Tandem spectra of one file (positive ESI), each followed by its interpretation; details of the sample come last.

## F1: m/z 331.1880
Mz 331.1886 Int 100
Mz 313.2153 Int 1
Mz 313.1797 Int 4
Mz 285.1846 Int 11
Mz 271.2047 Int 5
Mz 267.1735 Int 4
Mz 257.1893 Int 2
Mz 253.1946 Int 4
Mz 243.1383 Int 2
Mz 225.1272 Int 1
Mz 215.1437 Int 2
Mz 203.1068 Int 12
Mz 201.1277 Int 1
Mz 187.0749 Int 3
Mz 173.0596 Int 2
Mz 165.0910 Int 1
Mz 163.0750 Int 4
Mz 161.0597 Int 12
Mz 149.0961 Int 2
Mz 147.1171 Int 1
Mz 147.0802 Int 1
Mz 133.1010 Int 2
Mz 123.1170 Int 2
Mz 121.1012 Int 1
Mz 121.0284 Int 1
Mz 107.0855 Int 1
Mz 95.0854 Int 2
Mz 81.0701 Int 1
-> Small ions: 149.0961 C10H13O+, 147.1171 C11H15+, 133.1010 C10H13+, 123.1170 C9H15+, 121.1012 C9H13+, 107.0855 C8H11+, 95.0854 C7H11+, 81.0701 C6H9+. Formula: undetermined. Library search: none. Elutes at 5.8 min.

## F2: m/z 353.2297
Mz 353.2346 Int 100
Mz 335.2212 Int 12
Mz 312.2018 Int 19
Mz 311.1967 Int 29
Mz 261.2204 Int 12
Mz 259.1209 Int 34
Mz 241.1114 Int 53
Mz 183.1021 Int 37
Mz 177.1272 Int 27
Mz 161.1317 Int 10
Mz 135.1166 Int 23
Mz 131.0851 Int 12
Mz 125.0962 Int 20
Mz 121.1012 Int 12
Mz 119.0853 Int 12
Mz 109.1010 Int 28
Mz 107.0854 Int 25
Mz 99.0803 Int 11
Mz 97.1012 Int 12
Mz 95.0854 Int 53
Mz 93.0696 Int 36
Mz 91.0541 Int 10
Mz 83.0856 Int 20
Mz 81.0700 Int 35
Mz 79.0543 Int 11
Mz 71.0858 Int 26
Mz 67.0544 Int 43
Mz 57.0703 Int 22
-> Small ions: 135.1166 C10H15+, 131.0851 C10H11+, 125.0962 C8H13O+, 121.1012 C9H13+, 119.0853 C9H11+, 109.1010 C8H13+, 107.0854 C8H11+, 99.0803 C6H11O+, 97.1012 C7H13+, 95.0854 C7H11+, 93.0696 C7H9+, 91.0541 C7H7+, 83.0856 C6H11+, 81.0700 C6H9+, 79.0543 C6H7+, 71.0858 C5H11+, 67.0544 C5H7+, 57.0703 C4H9+. Commonly read as 91.0541 (benzyl or tropylium), though other structures fit. Formula: undetermined. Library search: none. Elutes at 5.6 min.

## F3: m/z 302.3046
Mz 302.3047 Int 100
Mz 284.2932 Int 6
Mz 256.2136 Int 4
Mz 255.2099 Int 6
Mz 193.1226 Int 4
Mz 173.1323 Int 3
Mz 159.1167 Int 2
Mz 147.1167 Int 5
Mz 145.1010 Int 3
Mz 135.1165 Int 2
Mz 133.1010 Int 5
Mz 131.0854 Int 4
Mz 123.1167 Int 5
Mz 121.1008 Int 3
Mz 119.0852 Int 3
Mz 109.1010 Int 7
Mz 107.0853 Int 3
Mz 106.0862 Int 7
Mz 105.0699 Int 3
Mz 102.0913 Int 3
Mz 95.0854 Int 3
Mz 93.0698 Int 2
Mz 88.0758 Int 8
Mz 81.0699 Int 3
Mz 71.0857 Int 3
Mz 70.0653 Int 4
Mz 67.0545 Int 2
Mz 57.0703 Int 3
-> Tentative composition C18H40NO2+. Elutes at 5.7 min.

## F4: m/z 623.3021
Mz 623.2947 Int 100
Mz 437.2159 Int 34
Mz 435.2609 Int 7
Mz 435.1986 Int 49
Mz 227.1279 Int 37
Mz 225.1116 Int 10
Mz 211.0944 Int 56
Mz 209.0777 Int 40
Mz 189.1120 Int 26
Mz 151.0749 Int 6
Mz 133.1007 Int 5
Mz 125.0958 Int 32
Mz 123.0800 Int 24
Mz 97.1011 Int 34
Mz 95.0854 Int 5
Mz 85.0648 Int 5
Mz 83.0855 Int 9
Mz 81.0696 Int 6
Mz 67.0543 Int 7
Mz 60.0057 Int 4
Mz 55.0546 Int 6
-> Small ions: 133.1007 C10H13+, 125.0958 C8H13O+, 123.0800 C8H11O+, 97.1011 C7H13+, 95.0854 C7H11+, 85.0648 C5H9O+, 83.0855 C6H11+, 81.0696 C6H9+, 67.0543 C5H7+, 55.0546 C4H7+. Candidate ion formulas, none certain: C30H48NaO12+ 0.20. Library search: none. Elutes at 5.5 min.

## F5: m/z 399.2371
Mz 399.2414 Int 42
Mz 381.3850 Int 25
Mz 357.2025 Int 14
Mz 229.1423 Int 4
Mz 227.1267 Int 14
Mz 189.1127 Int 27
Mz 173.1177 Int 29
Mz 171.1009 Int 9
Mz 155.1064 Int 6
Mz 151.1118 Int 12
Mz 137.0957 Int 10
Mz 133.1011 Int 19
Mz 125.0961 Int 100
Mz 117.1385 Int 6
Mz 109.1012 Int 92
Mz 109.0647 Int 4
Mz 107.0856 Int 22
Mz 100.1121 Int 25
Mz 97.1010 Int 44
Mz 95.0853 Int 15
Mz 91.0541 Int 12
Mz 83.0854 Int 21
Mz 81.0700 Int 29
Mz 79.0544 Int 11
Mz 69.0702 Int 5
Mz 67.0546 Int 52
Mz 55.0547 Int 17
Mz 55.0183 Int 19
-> Small ions: 173.1177 C9H17O3+, 155.1064 C9H15O2+, 151.1118 C10H15O+, 137.0957 C9H13O+, 133.1011 C10H13+, 125.0961 C8H13O+, 117.1385 C6H17N2+, 109.1012 C8H13+, 107.0856 C8H11+, 100.1121 C6H14N+, 97.1010 C7H13+, 95.0853 C7H11+, 91.0541 C7H7+, 83.0854 C6H11+, 81.0700 C6H9+, 79.0544 C6H7+, 69.0702 C5H9+, 67.0546 C5H7+, 55.0547 C4H7+, 55.0183 C3H3O+. Formula: undetermined. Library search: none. Elutes at 5.5 min.

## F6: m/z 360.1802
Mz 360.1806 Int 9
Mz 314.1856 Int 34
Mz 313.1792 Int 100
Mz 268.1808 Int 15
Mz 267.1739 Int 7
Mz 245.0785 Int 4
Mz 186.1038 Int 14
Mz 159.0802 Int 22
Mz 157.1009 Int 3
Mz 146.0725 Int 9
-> Tentative composition C20H26NO5+. This ion alone may not settle the call. Elutes at 5.5 min.

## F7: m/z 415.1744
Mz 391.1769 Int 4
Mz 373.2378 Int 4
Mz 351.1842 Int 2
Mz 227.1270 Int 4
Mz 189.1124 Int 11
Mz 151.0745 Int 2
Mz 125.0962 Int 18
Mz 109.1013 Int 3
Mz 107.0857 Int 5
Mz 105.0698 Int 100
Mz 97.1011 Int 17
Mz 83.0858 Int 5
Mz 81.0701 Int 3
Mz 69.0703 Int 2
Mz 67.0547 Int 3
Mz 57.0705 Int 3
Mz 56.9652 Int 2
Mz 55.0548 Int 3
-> Candidate ion formulas, none certain: C23H27O7+ 0.88. If C23H27O7+: peaks explained: 189.1124 C9H17O4+, 125.0962 C8H13O+, 107.0857 C8H11+, 105.0698 C8H9+, 97.1011 C7H13+, 83.0858 C6H11+. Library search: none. Elutes at 5.7 min.

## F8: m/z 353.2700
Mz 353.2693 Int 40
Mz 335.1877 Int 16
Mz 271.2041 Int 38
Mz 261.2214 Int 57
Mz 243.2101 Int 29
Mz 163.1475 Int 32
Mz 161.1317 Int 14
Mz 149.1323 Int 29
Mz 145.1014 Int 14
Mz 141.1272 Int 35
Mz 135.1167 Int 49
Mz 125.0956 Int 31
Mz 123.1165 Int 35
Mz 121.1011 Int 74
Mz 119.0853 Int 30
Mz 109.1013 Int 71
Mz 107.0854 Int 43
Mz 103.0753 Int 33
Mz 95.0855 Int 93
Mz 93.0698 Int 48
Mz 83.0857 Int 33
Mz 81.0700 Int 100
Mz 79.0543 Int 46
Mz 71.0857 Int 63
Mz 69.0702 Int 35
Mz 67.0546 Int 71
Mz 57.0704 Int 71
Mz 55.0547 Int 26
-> Probably MG 18:3, C21H36O4, as [M+H]+. Elutes at 5.8 min.
Annotated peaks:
  55.0547 = C4H7+
  57.0704 = C4H9+
  67.0546 = C5H7+
  69.0702 = C5H9+
  71.0857 = C5H11+
  79.0543 = C6H7+
  81.0700 = C6H9+
  83.0857 = C6H11+
  93.0698 = C7H9+
  95.0855 = C7H11+
  103.0753 = C5H11O2+
  107.0854 = C8H11+
  109.1013 = C8H13+
  119.0853 = C9H11+
  121.1011 = C9H13+
  123.1165 = C9H15+
  125.0956 = C8H13O+
  135.1167 = C10H15+
  141.1272 = C9H17O+
  145.1014 = C11H13+
  149.1323 = C11H17+
  161.1317 = C12H17+
  163.1475 = C12H19+
  243.2101 = C18H27+
  261.2214 = C18H29O+ loss of C3H8O3
  353.2693 = precursor

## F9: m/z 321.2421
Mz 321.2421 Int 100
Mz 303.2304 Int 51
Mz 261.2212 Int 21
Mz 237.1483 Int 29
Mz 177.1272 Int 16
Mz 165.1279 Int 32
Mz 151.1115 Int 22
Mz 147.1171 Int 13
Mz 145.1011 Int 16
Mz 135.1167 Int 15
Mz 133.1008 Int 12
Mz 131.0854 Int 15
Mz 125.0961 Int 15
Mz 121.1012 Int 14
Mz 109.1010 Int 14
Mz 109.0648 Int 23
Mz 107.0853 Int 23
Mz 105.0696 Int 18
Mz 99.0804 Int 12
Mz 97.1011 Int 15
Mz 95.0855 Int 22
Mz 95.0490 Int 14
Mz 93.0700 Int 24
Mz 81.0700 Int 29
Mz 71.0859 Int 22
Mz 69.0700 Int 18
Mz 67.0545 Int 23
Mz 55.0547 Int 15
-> C20H33O3+; most likely C20H32O3 as [M+H]+. No structure assigned. Elutes at 5.8 min.
Annotated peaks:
  55.0547 = C4H7+
  67.0545 = C5H7+
  69.0700 = C5H9+
  71.0859 = C5H11+
  81.0700 = C6H9+
  93.0700 = C7H9+
  95.0490 = C6H7O+
  95.0855 = C7H11+
  97.1011 = C7H13+
  99.0804 = C6H11O+
  105.0696 = C8H9+
  107.0853 = C8H11+
  109.0648 = C7H9O+
  109.1010 = C8H13+
  121.1012 = C9H13+
  125.0961 = C8H13O+
  131.0854 = C10H11+
  133.1008 = C10H13+
  135.1167 = C10H15+
  145.1011 = C11H13+
  147.1171 = C11H15+
  151.1115 = C10H15O+
  165.1279 = C11H17O+
  177.1272 = C12H17O+
  237.1483 = C14H21O3+ loss of C6H12
  261.2212 = C18H29O+ loss of C2H4O2
  321.2421 = precursor

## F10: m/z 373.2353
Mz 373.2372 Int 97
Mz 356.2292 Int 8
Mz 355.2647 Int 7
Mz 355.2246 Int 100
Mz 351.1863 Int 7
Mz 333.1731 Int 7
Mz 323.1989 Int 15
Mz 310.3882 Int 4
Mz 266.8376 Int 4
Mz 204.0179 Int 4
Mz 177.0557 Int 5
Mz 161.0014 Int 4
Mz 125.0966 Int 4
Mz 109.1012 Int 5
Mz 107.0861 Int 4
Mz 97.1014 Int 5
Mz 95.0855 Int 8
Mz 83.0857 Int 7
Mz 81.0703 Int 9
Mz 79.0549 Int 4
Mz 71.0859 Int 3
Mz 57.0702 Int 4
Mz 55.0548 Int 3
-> Neutral losses: H2O to 355.2246. Small ions: 109.1012 C8H13+, 97.1014 C7H13+, 95.0855 C7H11+, 83.0857 C6H11+, 81.0703 C6H9+. Candidate ion formulas, none certain: C21H34NaO4+ 0.23. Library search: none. Elutes at 5.7 min.

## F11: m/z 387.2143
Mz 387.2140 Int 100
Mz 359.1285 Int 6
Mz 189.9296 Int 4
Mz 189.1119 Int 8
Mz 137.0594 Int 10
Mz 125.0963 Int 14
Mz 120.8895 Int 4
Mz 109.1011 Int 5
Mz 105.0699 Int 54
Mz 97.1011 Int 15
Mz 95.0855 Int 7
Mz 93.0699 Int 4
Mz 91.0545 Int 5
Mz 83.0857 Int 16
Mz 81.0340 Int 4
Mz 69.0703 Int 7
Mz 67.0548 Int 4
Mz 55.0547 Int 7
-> Tentative composition C21H32NaO5+. This ion alone may not settle the call. Elutes at 5.3 min.
Annotated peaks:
  55.0547 = C4H7+
  67.0548 = C5H7+
  69.0703 = C5H9+
  81.0340 = C5H5O+
  83.0857 = C6H11+
  91.0545 = C7H7+
  93.0699 = C7H9+
  95.0855 = C7H11+
  97.1011 = C7H13+
  105.0699 = C8H9+
  109.1011 = C8H13+
  125.0963 = C8H13O+
  137.0594 = C8H9O2+
  189.1119 = C9H17O4+
  387.2140 = precursor

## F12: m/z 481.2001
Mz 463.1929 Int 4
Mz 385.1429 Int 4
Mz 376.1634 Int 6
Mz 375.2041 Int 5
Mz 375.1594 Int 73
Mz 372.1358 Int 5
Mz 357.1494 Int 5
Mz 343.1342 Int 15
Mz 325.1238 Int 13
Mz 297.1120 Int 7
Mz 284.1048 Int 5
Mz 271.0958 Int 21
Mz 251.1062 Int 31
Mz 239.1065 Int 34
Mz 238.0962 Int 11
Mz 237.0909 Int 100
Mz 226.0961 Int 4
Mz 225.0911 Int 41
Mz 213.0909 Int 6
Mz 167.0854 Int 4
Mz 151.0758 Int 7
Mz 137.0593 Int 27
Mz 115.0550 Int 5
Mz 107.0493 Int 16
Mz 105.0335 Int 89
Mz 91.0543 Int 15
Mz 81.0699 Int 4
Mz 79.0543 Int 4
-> C31H29O5+; most likely C31H28O5 as [M+H]+. No structure assigned. Elutes at 5.3 min.
Annotated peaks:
  91.0543 = C7H7+
  105.0335 = C7H5O+
  107.0493 = C7H7O+
  115.0550 = C9H7+
  137.0593 = C8H9O2+
  151.0758 = C9H11O2+
  167.0854 = C13H11+
  213.0909 = C14H13O2+
  225.0911 = C15H13O2+
  237.0909 = C16H13O2+
  239.1065 = C16H15O2+
  251.1062 = C17H15O2+
  271.0958 = C16H15O4+
  297.1120 = C18H17O4+
  357.1494 = C24H21O3+
  375.1594 = C24H23O4+
  385.1429 = C25H21O4+ loss of C6H8O

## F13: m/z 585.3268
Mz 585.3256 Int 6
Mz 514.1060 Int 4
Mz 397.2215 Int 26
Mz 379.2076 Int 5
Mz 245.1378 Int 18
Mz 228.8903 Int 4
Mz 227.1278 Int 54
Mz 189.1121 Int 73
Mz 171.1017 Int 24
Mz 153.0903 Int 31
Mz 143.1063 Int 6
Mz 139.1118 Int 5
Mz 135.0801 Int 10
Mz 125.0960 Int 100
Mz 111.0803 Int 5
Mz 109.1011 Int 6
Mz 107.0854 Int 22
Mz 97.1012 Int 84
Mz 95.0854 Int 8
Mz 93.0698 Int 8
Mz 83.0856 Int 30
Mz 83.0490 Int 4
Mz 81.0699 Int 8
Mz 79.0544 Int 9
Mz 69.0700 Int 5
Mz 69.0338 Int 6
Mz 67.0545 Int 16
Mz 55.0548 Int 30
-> Tentative composition C30H49O11+. Elutes at 5.6 min.
Annotated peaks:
  55.0548 = C4H7+
  67.0545 = C5H7+
  69.0338 = C4H5O+
  69.0700 = C5H9+
  79.0544 = C6H7+
  81.0699 = C6H9+
  83.0490 = C5H7O+
  83.0856 = C6H11+
  93.0698 = C7H9+
  95.0854 = C7H11+
  97.1012 = C7H13+
  107.0854 = C8H11+
  109.1011 = C8H13+
  111.0803 = C7H11O+
  125.0960 = C8H13O+
  135.0801 = C9H11O+
  139.1118 = C9H15O+
  143.1063 = C8H15O2+
  153.0903 = C9H13O2+
  171.1017 = C9H15O3+
  189.1121 = C9H17O4+
  227.1278 = C12H19O4+
  245.1378 = C12H21O5+
  397.2215 = C21H33O7+
  585.3256 = precursor

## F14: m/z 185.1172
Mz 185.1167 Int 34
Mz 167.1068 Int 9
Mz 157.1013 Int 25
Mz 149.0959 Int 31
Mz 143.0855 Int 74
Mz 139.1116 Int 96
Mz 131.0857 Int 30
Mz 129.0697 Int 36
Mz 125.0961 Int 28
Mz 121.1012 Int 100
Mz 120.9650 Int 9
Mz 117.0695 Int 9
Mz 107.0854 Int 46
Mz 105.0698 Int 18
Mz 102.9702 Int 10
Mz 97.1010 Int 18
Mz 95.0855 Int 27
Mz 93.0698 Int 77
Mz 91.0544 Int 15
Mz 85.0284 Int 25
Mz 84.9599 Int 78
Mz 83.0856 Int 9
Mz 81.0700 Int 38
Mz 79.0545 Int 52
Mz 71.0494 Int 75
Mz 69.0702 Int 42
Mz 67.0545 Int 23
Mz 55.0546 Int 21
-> C10H17O3+; most likely C10H16O3 as [M+H]+. No structure assigned. Elutes at 5.4 min.
Possible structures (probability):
  7% Sebacic acid, O=C(O)CCCCCCCCC(=O)O as [M+H-H2O]+
  7% oxacycloundecane-2,3-dione, O=C1CCCCCCCCOC1=O as [M+H]+
  5% 9-methyloxecane-2,8-dione, CC1COC(=O)CCCCCC1=O as [M+H]+
  4% oxacycloundecane-2,11-dione, O=C1CCCCCCCCC(=O)O1 as [M+H]+
  3% 3-pentyloxane-2,6-dione, CCCCCC1CCC(=O)OC1=O as [M+H]+
  74% something else
Annotated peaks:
  55.0546 = C4H7+
  67.0545 = C5H7+
  69.0702 = C5H9+
  71.0494 = C4H7O+
  79.0545 = C6H7+
  81.0700 = C6H9+
  83.0856 = C6H11+
  85.0284 = C4H5O2+
  91.0544 = C7H7+ loss of C3H10O3
  93.0698 = C7H9+ loss of C3H8O3
  95.0855 = C7H11+ loss of C3H6O3
  97.1010 = C7H13+ loss of C3H4O3
  105.0698 = C8H9+ loss of C2H8O3
  107.0854 = C8H11+ loss of C2H6O3
  117.0695 = C9H9+ loss of CH8O3
  121.1012 = C9H13+ loss of CH2O2 + H2O
  125.0961 = C8H13O+ loss of C2H4O2
  131.0857 = C10H11+ loss of 3 H2O
  139.1116 = C9H15O+ loss of CH2O2
  149.0959 = C10H13O+ loss of 2 H2O
  167.1068 = C10H15O2+ loss of H2O
  185.1167 = precursor

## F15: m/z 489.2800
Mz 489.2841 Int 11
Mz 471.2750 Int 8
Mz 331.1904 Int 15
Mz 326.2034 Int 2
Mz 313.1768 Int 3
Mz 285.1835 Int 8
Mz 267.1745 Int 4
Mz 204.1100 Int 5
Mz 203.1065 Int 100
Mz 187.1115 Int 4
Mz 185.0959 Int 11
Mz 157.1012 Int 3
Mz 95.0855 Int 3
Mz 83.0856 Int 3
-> Candidate ion formulas, none certain: C23H41N2O9+ 0.43; C26H42NaO7+ 0.08. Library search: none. Elutes at 5.7 min.

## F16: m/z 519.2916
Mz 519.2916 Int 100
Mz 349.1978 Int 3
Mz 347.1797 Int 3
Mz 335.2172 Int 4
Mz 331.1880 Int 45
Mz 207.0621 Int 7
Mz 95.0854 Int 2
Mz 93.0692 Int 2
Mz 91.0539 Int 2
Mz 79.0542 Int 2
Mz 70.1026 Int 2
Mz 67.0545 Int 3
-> Small ions: 95.0854 C7H11+, 67.0545 C5H7+. Formula: undetermined. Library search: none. Elutes at 5.5 min.

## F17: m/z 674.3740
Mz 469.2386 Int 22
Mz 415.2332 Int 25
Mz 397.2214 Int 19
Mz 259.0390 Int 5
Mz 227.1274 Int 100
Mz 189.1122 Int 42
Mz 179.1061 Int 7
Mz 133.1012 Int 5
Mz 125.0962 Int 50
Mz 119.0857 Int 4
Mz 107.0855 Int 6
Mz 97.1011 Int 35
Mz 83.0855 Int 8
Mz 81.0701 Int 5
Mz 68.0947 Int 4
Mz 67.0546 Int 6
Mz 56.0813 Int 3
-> Candidate ion formulas, none certain: C33H56NO13+ 0.74. The first would be C33H52O13 as [M+NH4]+. If C33H56NO13+: peaks explained: 415.2332 C21H35O8+, 397.2214 C21H33O7+, 227.1274 C12H19O4+, 189.1122 C9H17O4+, 179.1061 C11H15O2+, 133.1012 C10H13+, 125.0962 C8H13O+, 107.0855 C8H11+, 97.1011 C7H13+, 83.0855 C6H11+, 81.0701 C6H9+, 67.0546 C5H7+. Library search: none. Elutes at 5.8 min.

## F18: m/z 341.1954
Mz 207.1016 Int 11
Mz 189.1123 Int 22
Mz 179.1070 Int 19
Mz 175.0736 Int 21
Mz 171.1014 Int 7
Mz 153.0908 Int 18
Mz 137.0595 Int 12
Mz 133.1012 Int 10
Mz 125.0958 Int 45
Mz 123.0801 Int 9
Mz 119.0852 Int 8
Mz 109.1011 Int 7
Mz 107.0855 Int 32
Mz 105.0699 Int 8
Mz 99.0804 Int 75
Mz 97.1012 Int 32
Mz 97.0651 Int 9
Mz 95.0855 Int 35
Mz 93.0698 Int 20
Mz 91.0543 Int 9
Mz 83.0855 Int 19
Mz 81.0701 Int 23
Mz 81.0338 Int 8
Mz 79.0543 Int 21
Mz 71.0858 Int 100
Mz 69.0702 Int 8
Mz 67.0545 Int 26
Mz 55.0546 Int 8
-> Tentative composition C18H29O6+. This spectrum alone may not be enough to confirm it. Elutes at 5.3 min.
Annotated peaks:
  55.0546 = C4H7+
  67.0545 = C5H7+
  69.0702 = C5H9+
  71.0858 = C5H11+
  79.0543 = C6H7+
  81.0338 = C5H5O+
  81.0701 = C6H9+
  83.0855 = C6H11+
  91.0543 = C7H7+
  93.0698 = C7H9+
  95.0855 = C7H11+
  97.0651 = C6H9O+
  97.1012 = C7H13+
  99.0804 = C6H11O+
  105.0699 = C8H9+
  107.0855 = C8H11+
  109.1011 = C8H13+
  119.0852 = C9H11+
  123.0801 = C8H11O+
  125.0958 = C8H13O+
  133.1012 = C10H13+
  137.0595 = C8H9O2+
  153.0908 = C9H13O2+
  171.1014 = C9H15O3+
  179.1070 = C11H15O2+
  189.1123 = C9H17O4+
  207.1016 = C12H15O3+

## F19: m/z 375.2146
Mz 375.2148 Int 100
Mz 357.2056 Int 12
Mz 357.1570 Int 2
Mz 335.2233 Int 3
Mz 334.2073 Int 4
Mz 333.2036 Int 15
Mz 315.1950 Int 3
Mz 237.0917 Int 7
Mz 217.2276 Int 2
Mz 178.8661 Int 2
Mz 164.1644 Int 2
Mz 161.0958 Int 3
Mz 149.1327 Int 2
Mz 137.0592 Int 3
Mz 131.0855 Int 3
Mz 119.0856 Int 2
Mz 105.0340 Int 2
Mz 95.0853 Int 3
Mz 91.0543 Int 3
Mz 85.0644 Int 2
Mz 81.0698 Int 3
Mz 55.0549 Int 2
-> Neutral losses: C2H2O to 333.2036, C2H4O2 to 315.1950. Small ions: 149.1327 C11H17+, 131.0855 C10H11+, 119.0856 C9H11+, 95.0853 C7H11+, 91.0543 C7H7+, 85.0644 C5H9O+, 81.0698 C6H9+. Commonly read as 91.0543 (benzyl or tropylium), though other structures fit. Formula: undetermined. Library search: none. Elutes at 5.3 min.

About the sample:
Source given for the study: C57BL/6N
MS platform: Q Exactive
Run details: extract: methanol-water (1:1); time: surgery; method: C18 reverse phase, positive mode, Q Exactive; material: rodent bedding; latitude and longitude as deposited: 42.06 N, 87.67 W
Project: ONR Primary - Stool
